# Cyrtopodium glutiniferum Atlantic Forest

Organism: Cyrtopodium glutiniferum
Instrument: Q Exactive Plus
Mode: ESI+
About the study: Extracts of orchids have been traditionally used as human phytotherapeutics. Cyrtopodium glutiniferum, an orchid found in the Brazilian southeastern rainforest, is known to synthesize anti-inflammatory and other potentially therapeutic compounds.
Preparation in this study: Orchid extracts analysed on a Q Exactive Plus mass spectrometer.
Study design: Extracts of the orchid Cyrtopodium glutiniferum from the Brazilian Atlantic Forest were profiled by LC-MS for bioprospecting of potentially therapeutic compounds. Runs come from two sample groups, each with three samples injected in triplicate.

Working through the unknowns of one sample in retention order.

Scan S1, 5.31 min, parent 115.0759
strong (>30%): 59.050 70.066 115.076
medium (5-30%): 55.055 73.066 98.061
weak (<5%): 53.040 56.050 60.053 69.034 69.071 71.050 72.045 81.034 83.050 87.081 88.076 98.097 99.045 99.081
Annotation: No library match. No confident formula. By mass alone: 73.066 C4H9O+, 70.066 C4H8N+.

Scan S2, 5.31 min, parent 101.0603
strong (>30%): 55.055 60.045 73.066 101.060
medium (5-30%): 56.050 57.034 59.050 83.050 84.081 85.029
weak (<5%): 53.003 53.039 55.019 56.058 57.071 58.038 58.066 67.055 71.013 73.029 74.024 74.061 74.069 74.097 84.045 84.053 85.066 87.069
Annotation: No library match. No confident formula. Neutral losses: H2O to 83.050, CO to 73.066, C2H2O to 59.050, CH2O2 to 55.055. By mass alone: 85.029 C4H5O2+, 83.050 C5H7O+, 73.066 C4H9O+, 73.029 C3H5O2+.

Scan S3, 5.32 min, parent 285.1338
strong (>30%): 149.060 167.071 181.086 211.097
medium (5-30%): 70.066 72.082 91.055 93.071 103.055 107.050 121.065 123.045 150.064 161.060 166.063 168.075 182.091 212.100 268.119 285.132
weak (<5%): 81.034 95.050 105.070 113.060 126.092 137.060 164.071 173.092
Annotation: Ion C14H21O6+, likely [M+H]+ of C14H20O6; structure open.
Annotated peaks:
  285.132: C14H21O6+ precursor
  211.097: C11H15O4+
  181.086: C10H13O3+
  167.071: C9H11O3+
  149.060: C9H9O2+
  123.045: C7H7O2+
  121.065: C8H9O+
  107.050: C7H7O+
  103.055: C8H7+
  95.050: C6H7O+
  93.071: C7H9+
  91.055: C7H7+
  81.034: C5H5O+

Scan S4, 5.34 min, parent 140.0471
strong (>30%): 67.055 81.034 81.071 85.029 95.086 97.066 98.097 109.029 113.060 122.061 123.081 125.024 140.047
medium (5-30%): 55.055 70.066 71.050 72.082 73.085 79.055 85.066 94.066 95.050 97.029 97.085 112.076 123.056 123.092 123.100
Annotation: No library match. No confident formula. By mass alone: 125.024 C6H5O3+, 109.029 C6H5O2+, 97.029 C5H5O2+, 95.050 C6H7O+, 85.066 C5H9O+, 85.029 C4H5O2+, 81.034 C5H5O+, 79.055 C6H7+, 72.082 C4H10N+, 71.050 C4H7O+, 67.055 C5H7+.

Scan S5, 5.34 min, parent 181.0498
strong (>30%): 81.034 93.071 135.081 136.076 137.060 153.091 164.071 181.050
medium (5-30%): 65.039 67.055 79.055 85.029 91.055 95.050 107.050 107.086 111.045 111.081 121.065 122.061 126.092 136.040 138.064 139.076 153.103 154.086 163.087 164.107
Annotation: Ion formula probably C9H9O4+.

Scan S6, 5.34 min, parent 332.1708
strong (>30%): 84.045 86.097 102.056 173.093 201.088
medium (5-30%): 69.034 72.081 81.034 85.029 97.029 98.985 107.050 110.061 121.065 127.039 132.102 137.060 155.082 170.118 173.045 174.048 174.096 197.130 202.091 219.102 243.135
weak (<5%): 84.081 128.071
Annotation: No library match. No confident formula. By mass alone: 173.093 C7H13N2O3+, 155.082 C7H11N2O2+, 132.102 C6H14NO2+, 127.039 C6H7O3+, 121.065 C8H9O+, 110.061 C6H8NO+, 107.050 C7H7O+, 102.056 C4H8NO2+, 97.029 C5H5O2+, 86.097 C5H12N+, 85.029 C4H5O2+, 84.045 C4H6NO+, 81.034 C5H5O+, 72.081 C4H10N+, 69.034 C4H5O+.

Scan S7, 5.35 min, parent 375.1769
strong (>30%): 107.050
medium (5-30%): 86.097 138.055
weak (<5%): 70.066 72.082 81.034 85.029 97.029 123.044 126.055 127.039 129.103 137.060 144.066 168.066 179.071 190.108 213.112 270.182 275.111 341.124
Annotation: Ion C16H27N2O8+, likely [M+H-H2O]+ of C16H28N2O9; structure open. A better scan would help confirm this.
Ranked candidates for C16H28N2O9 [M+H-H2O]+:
  CC(=O)NC1C(O)OC(CO)C(O)C1OC(C)C(=O)NC(C(=O)O)C(C)C (in silico): 13%
  not listed: 87%
Annotated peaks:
  138.055: C7H8NO2+
  107.050: C7H7O+
  86.097: C5H12N+
  72.082: C4H10N+

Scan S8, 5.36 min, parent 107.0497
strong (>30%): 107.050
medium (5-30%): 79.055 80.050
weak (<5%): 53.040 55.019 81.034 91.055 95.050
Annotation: The ion is C7H7O+.
Annotated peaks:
  107.050: C7H7O+ precursor
  81.034: C5H5O+
  79.055: C6H7+
  55.019: C3H3O+
  53.040: C4H5+

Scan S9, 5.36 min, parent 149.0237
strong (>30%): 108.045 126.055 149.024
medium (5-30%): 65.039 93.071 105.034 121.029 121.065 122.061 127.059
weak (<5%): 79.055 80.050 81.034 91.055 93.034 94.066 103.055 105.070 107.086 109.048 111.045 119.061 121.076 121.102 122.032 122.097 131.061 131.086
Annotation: Ion formula probably C8H5O3+. Possibly formed in the source.

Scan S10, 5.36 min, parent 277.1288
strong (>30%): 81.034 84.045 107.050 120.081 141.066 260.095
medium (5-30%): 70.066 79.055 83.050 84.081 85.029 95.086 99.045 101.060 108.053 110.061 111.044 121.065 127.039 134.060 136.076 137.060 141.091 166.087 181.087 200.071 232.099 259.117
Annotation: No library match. No confident formula. By mass alone: 141.091 C8H13O2+, 141.066 C6H9N2O2+, 136.076 C8H10NO+, 134.060 C8H8NO+, 127.039 C6H7O3+, 120.081 C8H10N+, 111.044 C6H7O2+, 110.061 C6H8NO+, 101.060 C5H9O2+, 99.045 C5H7O2+, 95.086 C7H11+, 85.029 C4H5O2+, 84.081 C5H10N+, 84.045 C4H6NO+, 83.050 C5H7O+, 81.034 C5H5O+, 70.066 C4H8N+.

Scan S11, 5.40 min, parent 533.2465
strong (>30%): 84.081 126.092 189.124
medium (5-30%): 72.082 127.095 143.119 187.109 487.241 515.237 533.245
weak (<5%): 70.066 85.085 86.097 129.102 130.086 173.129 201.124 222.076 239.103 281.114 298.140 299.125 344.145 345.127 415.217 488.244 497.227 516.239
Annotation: Ion C22H37N4O11+, likely [M+H]+ of C22H36N4O11; structure open. Class: Carboxylic acids and derivatives.
Annotated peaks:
  533.245: C22H37N4O11+ precursor
  515.237: C22H35N4O10+
  487.241: C21H35N4O9+
  189.124: C8H17N2O3+
  187.109: C8H15N2O3+
  143.119: C7H15N2O+
  126.092: C7H12NO+
  84.081: C5H10N+
  72.082: C4H10N+

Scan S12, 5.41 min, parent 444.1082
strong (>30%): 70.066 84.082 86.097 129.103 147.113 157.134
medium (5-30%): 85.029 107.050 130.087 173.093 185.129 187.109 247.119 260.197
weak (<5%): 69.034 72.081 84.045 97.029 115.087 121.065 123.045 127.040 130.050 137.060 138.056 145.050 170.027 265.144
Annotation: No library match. Ranked ion formulas (unconfirmed): C17H22N3O9S+ 0.73. If right, neutral C17H21N3O9S, [M+H]+. If C17H22N3O9S+: assigned ions: 247.119 C11H19O6+, 187.109 C8H15N2O3+, 185.129 C9H17N2O2+, 173.093 C7H13N2O3+, 157.134 C8H17N2O+, 147.113 C6H15N2O2+, 130.087 C6H12NO2+, 129.103 C6H13N2O+, 107.050 C7H7O+, 86.097 C5H12N+, 85.029 C4H5O2+, 84.082 C5H10N+, 84.045 C4H6NO+, 72.081 C4H10N+, 70.066 C4H8N+.

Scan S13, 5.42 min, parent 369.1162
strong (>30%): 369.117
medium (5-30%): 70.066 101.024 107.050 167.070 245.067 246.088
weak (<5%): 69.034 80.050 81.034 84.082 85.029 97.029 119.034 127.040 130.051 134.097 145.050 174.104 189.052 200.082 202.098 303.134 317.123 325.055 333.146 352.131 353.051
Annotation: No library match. Ranked ion formulas (unconfirmed): C13H17N6O7+ 0.38. Neutral losses: C6H12O6 to 189.052. By mass alone: 174.104 C10H12N3+, 145.050 C6H9O4+, 134.097 C9H12N+, 130.051 C5H8NO3+, 127.040 C6H7O3+, 119.034 C4H7O4+, 107.050 C7H7O+, 101.024 C4H5O3+, 97.029 C5H5O2+, 85.029 C4H5O2+, 84.082 C5H10N+, 81.034 C5H5O+, 80.050 C5H6N+, 70.066 C4H8N+, 69.034 C4H5O+.

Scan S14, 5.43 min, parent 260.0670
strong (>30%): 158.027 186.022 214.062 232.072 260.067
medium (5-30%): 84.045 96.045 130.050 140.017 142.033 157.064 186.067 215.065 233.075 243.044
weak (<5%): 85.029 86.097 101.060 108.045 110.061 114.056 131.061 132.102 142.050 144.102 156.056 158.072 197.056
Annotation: Ion C12H10N3O4+, likely [M+H]+ of C12H9N3O4; structure open.
Annotated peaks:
  260.067: C12H10N3O4+ precursor
  232.072: C11H10N3O3+
  214.062: C11H8N3O2+
  186.067: C10H8N3O+
  158.072: C9H8N3+
  157.064: C9H7N3+•
  96.045: C5H6NO+
  84.045: C4H6NO+

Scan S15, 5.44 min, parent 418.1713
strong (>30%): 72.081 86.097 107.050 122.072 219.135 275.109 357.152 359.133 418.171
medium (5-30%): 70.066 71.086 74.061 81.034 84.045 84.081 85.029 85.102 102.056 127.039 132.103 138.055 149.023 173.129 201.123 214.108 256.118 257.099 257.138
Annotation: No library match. No confident formula. Neutral losses: C6H10O5 to 256.118. By mass alone: 132.103 C6H14NO2+, 122.072 C6H8N3+, 107.050 C7H7O+, 102.056 C4H8NO2+, 86.097 C5H12N+, 85.102 C6H13+, 85.029 C4H5O2+, 84.081 C5H10N+, 84.045 C4H6NO+, 81.034 C5H5O+, 74.061 C3H8NO+, 72.081 C4H10N+, 71.086 C5H11+, 70.066 C4H8N+.

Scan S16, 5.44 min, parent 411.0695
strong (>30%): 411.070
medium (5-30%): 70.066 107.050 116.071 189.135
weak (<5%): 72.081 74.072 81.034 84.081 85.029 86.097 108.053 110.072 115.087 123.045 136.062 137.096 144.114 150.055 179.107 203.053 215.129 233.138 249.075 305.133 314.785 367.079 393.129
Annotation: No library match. No confident formula. By mass alone: 144.114 C6H14N3O+, 136.062 C5H6N5+, 123.045 C7H7O2+, 116.071 C5H10NO2+, 115.087 C5H11N2O+, 110.072 C5H8N3+, 107.050 C7H7O+, 86.097 C5H12N+, 85.029 C4H5O2+, 84.081 C5H10N+, 81.034 C5H5O+, 74.072 C2H8N3+, 72.081 C4H10N+, 70.066 C4H8N+.

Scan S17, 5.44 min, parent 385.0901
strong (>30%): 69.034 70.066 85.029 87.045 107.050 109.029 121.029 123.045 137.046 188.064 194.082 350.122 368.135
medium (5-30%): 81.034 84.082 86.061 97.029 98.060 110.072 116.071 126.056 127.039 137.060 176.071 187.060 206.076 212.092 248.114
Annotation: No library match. Ranked ion formulas (unconfirmed): C16H13N6O6+ 0.24. By mass alone: 137.046 C5H5N4O+, 127.039 C6H7O3+, 126.056 C6H8NO2+, 123.045 C7H7O2+, 116.071 C5H10NO2+, 110.072 C5H8N3+, 109.029 C6H5O2+, 107.050 C7H7O+, 98.060 C5H8NO+, 97.029 C5H5O2+, 87.045 C4H7O2+, 86.061 C4H8NO+, 85.029 C4H5O2+, 84.082 C5H10N+, 81.034 C5H5O+, 69.034 C4H5O+.

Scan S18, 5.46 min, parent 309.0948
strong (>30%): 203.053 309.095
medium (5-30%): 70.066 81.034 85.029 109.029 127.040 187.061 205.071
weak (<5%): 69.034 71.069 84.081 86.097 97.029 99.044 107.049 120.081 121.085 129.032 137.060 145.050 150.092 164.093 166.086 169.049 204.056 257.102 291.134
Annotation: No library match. No confident formula. By mass alone: 127.040 C6H7O3+, 120.081 C8H10N+, 109.029 C6H5O2+, 97.029 C5H5O2+, 85.029 C4H5O2+, 81.034 C5H5O+, 70.066 C4H8N+.

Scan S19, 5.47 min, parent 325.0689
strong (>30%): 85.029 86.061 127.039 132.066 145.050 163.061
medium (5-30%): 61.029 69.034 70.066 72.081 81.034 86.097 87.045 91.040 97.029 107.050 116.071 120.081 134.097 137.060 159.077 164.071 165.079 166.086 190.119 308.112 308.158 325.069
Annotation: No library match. No confident formula. By mass alone: 163.061 C6H11O5+, 159.077 C6H11N2O3+, 134.097 C9H12N+, 132.066 C5H10NO3+, 127.039 C6H7O3+, 120.081 C8H10N+, 116.071 C5H10NO2+, 107.050 C7H7O+, 97.029 C5H5O2+, 91.040 C3H7O3+, 87.045 C4H7O2+, 86.097 C5H12N+, 86.061 C4H8NO+, 85.029 C4H5O2+, 81.034 C5H5O+, 72.081 C4H10N+, 70.066 C4H8N+, 69.034 C4H5O+, 61.029 C2H5O2+.
